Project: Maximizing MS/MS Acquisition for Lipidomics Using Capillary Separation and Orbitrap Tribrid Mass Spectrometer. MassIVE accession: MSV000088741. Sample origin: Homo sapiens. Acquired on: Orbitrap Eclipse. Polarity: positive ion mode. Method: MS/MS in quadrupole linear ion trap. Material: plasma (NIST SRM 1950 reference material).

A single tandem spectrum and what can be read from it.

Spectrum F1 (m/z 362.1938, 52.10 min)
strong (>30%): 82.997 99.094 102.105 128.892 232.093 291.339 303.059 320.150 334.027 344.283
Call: Ion formula probably C18H29NNaO5+. This ion alone may not settle the call.
